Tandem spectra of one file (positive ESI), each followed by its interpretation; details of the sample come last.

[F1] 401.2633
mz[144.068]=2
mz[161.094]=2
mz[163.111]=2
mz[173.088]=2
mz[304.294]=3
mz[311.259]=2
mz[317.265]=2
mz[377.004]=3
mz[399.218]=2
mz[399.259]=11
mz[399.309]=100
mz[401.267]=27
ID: The ion is C23H38NaO4+. Another ion of the same compound would help confirm this. Much of the strong signal is not assigned to this ion. RT 6.7 min.

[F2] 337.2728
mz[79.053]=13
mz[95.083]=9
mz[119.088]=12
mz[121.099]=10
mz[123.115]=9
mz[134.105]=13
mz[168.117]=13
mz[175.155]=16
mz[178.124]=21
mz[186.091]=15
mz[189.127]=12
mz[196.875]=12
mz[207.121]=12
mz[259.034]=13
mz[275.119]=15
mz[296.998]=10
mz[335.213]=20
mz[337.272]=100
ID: The ion is C21H37O3+. A better scan would help confirm this. RT 6.6 min.

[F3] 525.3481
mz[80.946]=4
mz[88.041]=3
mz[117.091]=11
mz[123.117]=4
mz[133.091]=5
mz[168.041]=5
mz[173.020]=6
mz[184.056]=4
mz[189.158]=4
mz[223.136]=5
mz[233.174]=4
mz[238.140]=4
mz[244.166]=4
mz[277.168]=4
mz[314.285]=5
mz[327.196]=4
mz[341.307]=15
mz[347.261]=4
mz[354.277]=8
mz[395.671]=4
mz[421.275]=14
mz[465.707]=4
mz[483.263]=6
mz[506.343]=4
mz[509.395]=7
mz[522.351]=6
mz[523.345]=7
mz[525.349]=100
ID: Small ions: 123.117 C9H15+, 117.091 C6H13O2+. No confident formula. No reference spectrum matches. RT 6.6 min.

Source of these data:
Source: Homo sapiens
Acquired on: impact
Study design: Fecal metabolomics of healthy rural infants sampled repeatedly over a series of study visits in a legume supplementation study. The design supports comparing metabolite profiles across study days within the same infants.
Time: day 18
Material: feces
Clinical group: healthy
Extract: ethanol-water (9:1)
Method: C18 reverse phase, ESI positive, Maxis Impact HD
Title: Malawi Legume Study
Accession: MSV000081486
